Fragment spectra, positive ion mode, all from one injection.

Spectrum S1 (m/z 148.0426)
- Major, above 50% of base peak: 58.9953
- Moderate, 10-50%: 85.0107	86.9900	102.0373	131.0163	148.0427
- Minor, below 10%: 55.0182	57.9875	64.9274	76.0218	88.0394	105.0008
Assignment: [M+H]+ of C5H9NO2S, probably 2-methyl-1,3-thiazolidine-4-carboxylic acid, CC1NC(C(=O)O)CS1. Class: Carboxylic acids and derivatives. Confidence 0.71. Eluted at 3.9 min. Collision energy 53.
Annotated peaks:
- 58.9953 = C2H3S+
- 76.0218 = C2H6NS+
- 85.0107 = C4H5S+
- 86.9900 = C3H3OS+
- 102.0373 = C4H8NS+
- 105.0008 = C3H5O2S+
- 131.0163 = C5H7O2S+
- 148.0427 = precursor
Chance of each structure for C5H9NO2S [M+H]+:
- 2-methyl-1,3-thiazolidine-4-carboxylic acid, CC1NC(C(=O)O)CS1, p=0.71
- other, p=0.29

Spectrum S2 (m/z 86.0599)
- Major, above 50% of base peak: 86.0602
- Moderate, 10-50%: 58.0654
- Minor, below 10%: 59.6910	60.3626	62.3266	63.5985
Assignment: Composition C4H8NO+; not identified further. This scan alone may not settle the call. Confidence 0.97. Eluted at 3.7 min. Collision energy 53.
Annotated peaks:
- 58.0654 = C3H8N+
- 86.0602 = precursor

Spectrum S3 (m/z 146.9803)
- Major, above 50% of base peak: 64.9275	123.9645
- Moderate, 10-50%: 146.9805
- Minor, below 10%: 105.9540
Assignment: Likely inorganic or metal-containing ion. Confidence 0.80. Eluted at 3.8 min. Collision energy 53.

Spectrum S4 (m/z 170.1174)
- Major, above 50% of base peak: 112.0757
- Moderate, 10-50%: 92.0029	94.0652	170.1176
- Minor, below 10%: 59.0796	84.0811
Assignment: Ion C9H16NO2+, likely [M+H]+ of C9H15NO2; structure open. Confidence 0.86. Eluted at 3.8 min. Collision energy 53.
Annotated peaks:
- 84.0811 = C5H10N+
- 94.0652 = C6H8N+
- 112.0757 = C6H10NO+
- 170.1176 = precursor
Chance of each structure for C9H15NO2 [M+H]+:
- C=CC1NCC2OC(C)(C)OC12, p=0.06
- 4,4-dimethyl-3,5-dioxa-8-azatricyclo[5.2.1.02,6]decane, CC1(C)OC2C3CNC(C3)C2O1, p=0.04
- other, p=0.90

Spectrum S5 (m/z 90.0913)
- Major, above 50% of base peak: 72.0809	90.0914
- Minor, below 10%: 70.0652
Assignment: [M+H]+ of C4H11NO, probably Dimethylethanolamine, CN(C)CCO. Class: Organonitrogen compounds. Confidence 0.77. Eluted at 4.0 min. Collision energy 53.
Annotated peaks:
- 72.0809 = C4H10N+
- 90.0914 = precursor
Chance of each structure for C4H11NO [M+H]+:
- Dimethylethanolamine, CN(C)CCO, p=0.77
- other, p=0.23

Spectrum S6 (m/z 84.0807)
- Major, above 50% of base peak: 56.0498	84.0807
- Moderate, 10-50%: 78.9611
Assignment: Composition C5H10N+; not identified further. This scan alone may not settle the call. Confidence 0.98. The spectrum may be mixed. Eluted at 3.9 min. Collision energy 53.
Annotated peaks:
- 56.0498 = C3H6N+
- 84.0807 = precursor
Chance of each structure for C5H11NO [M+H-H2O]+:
- Isovaleramide, CC(C)CC(N)=O, p=0.18
- N-Butylformamide, CCCCNC=O, p=0.04
- other, p=0.78

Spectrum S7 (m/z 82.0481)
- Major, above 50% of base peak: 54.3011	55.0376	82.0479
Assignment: Composition C4H5N2+; not identified further. What was isolated is the M+1 isotope of that ion. Eluted at 4.0 min. Collision energy 53.

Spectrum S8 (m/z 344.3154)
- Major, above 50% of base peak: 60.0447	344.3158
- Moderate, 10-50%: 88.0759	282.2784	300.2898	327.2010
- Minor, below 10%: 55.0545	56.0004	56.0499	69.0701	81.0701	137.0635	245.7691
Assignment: Tentative composition C20H42NO3+. Confidence 0.74. Eluted at 4.1 min. Collision energy 53.
Annotated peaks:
- 55.0545 = C4H7+
- 56.0499 = C3H6N+
- 60.0447 = C2H6NO+
- 69.0701 = C5H9+
- 81.0701 = C6H9+
- 88.0759 = C4H10NO+
- 282.2784 = C18H36NO+
- 300.2898 = C18H38NO2+
- 344.3158 = precursor
Chance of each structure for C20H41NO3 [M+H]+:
- 4-(hydroxymethyl)-2-methyl-6-tetradecyl-1,3-oxazinan-5-ol, CCCCCCCCCCCCCCC1OC(C)NC(CO)C1O, p=0.07
- other, p=0.93

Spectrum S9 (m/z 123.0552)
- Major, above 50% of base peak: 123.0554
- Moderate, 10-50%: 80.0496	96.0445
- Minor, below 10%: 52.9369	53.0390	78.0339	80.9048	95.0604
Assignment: Likely Nicotinamide, NC(=O)c1cccnc1 or a close isomer (C6H6N2O, [M+H]+). Class: Pyridines and derivatives. Confidence 0.77. Eluted at 3.8 min. Collision energy 53.
Annotated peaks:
- 53.0390 = C4H5+
- 78.0339 = C5H4N+
- 80.0496 = C5H6N+
- 95.0604 = C5H7N2+
- 96.0445 = C5H6NO+
- 123.0554 = precursor
Chance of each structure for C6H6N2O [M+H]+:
- Nicotinamide, NC(=O)c1cccnc1, p=0.46
- other, p=0.54

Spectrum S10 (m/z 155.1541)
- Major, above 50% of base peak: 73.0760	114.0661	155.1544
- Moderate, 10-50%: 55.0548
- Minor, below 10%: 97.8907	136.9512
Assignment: Tentative composition C9H19N2+. Eluted at 4.1 min. Collision energy 53.

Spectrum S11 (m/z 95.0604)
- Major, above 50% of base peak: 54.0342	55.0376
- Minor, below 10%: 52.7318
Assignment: Composition C5H7N2+; not identified further. Much of the strong signal is not assigned to this ion. Eluted at 3.8 min. Collision energy 53.

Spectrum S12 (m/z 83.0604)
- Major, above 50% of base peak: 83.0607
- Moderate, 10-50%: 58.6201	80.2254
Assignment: Composition C4H7N2+; not identified further. This scan alone may not settle the call. Eluted at 3.8 min. Collision energy 53.

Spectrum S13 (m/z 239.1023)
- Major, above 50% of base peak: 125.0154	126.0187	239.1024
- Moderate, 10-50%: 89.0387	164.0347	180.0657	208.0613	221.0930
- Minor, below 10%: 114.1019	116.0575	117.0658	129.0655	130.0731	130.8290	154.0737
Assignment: Composition C13H17ClNO+; not identified further. What was isolated is the M+1 isotope of that ion. Eluted at 4.0 min. Collision energy 53.

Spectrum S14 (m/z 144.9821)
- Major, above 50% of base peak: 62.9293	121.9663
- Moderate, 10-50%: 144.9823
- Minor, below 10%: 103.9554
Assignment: Likely inorganic or metal-containing ion. Confidence 0.80. Eluted at 3.9 min. Collision energy 53.

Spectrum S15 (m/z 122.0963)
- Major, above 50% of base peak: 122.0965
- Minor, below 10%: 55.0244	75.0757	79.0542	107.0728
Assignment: Ion C8H12N+, likely [M+H]+ of C8H11N; structure open. Confidence 0.77. Eluted at 4.0 min. Collision energy 53.
Annotated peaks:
- 79.0542 = C6H7+
- 107.0728 = C7H9N+•
- 122.0965 = precursor
Chance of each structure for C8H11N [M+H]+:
- 2,4-Dimethylaniline, Cc1ccc(N)c(C)c1, p=0.30
- 3,5-Xylidine, Cc1cc(C)cc(N)c1, p=0.14
- 2,5-Xylidine, Cc1ccc(C)c(N)c1, p=0.13
- other, p=0.43

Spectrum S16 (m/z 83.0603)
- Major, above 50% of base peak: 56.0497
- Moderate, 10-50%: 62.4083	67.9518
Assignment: Tentatively Fomepizole, Cc1cn[nH]c1 (C4H6N2, [M+H]+). This scan alone may not settle the call. Confidence 0.60. Eluted at 3.9 min. Collision energy 53.
Annotated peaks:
- 56.0497 = C3H6N+
Chance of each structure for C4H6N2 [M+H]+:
- Fomepizole, Cc1cn[nH]c1, p=0.60
- 4-methylimidazole, Cc1cnc[nH]1, p=0.08
- other, p=0.32

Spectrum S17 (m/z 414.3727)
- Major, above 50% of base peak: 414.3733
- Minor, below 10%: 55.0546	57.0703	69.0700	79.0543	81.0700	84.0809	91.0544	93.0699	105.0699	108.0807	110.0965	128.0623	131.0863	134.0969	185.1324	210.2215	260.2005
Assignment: Tentative composition C28H48NO+. This scan alone may not settle the call. Confidence 0.79. Eluted at 3.8 min. Collision energy 53.
Annotated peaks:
- 55.0546 = C4H7+
- 57.0703 = C4H9+
- 69.0700 = C5H9+
- 79.0543 = C6H7+
- 81.0700 = C6H9+
- 84.0809 = C5H10N+
- 91.0544 = C7H7+
- 93.0699 = C7H9+
- 105.0699 = C8H9+
- 108.0807 = C7H10N+
- 110.0965 = C7H12N+
- 128.0623 = C10H8+•
- 131.0863 = C10H11+
- 134.0969 = C9H12N+
- 185.1324 = C14H17+
- 210.2215 = C14H28N+
- 260.2005 = C17H26NO+
- 414.3733 = precursor

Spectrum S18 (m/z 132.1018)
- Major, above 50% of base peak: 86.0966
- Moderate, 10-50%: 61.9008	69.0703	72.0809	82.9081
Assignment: Ion C6H14NO2+, likely [M+H]+ of C6H13NO2; structure open. Class: Carboxylic acids and derivatives. Confidence 0.79. Eluted at 3.9 min. Collision energy 53.
Annotated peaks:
- 69.0703 = C5H9+
- 72.0809 = C4H10N+
- 86.0966 = C5H12N+
Chance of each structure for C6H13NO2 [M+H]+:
- Norleucine, CCCCC(N)C(=O)O, p=0.25
- Leucine, CC(C)CC(N)C(=O)O, p=0.04
- other, p=0.71

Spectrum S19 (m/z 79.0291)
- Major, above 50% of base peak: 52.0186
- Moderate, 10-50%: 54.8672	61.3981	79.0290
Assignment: Ion C4H3N2+, likely [M+H]+ of C4H2N2; structure open. This scan alone may not settle the call. Confidence 0.89. Eluted at 4.1 min. Collision energy 53.
Annotated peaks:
- 52.0186 = C3H2N+
- 79.0290 = precursor
Chance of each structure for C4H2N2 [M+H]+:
- fumaronitrile, N#CC=CC#N, p=0.30
- other, p=0.70

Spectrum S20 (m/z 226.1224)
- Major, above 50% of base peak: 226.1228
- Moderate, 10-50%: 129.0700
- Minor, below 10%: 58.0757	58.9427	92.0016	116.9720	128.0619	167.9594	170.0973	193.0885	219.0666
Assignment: Tentative composition C15H16NO+. Confidence 0.89. Eluted at 4.1 min. Collision energy 53.
Annotated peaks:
- 128.0619 = C10H8+•
- 129.0700 = C10H9+
- 170.0973 = C12H12N+
- 193.0885 = C14H11N+•
- 226.1228 = precursor
Chance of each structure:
- 1-[6-(dimethylamino)naphthalen-2-yl]prop-2-en-1-one, C=CC(=O)c1ccc2cc(N(C)C)ccc2c1 as [M+H]+, p=0.17
- 4-(7-methyl-2,3-dihydro-1H-indolizin-4-ium-6-yl)phenol, Cc1cc2[n+](cc1-c1ccc(O)cc1)CCC2 as [M]+, p=0.09
- 2-methyl-1-phenyl-6,7-dihydro-5H-isoindol-4-one, Cn1cc2c(c1-c1ccccc1)CCCC2=O as [M+H]+, p=0.06
- other, p=0.68

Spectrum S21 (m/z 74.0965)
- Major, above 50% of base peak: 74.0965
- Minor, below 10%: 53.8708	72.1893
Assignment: Composition C4H12N+; not identified further. This scan alone may not settle the call. Eluted at 3.9 min. Collision energy 53.

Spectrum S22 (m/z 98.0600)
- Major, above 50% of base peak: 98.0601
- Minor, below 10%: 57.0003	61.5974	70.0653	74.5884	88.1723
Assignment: Composition C5H8NO+; not identified further. This scan alone may not settle the call. Eluted at 4.0 min. Collision energy 53.

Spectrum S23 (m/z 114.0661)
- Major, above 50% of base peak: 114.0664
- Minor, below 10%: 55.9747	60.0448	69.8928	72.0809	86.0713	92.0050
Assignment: Tentative composition C4H8N3O+. Eluted at 3.9 min. Collision energy 53.

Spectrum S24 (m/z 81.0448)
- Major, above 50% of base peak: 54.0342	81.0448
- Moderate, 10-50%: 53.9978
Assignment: Ion C4H5N2+, likely [M+H]+ of C4H4N2; structure open. Confidence 0.88. Eluted at 3.8 min. Collision energy 53.
Annotated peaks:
- 54.0342 = C3H4N+
- 81.0448 = precursor
Chance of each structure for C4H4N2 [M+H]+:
- Pyrimidine, c1cncnc1, p=0.29
- Pyridazine, c1ccnnc1, p=0.07
- Pyrazine, c1cnccn1, p=0.07
- other, p=0.57

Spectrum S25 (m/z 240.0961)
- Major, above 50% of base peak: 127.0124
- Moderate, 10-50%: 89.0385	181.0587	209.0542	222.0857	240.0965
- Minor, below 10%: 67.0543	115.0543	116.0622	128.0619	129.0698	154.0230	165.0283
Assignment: Composition C13H17ClNO+; not identified further. What was isolated is the M+2 isotope of that ion. Eluted at 3.9 min. Collision energy 53.

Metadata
Mass spectrometer: Thermo Q Exactive Orbitrap
Run type: pooled QC
Run details: material: Duodenum; treatment group: Quality Control; chromatography: HILIC; Merck SeQuant ZIC-HILIC (150 x 2.1 mm, 5 µm); sample source: Quality Control
Dataset: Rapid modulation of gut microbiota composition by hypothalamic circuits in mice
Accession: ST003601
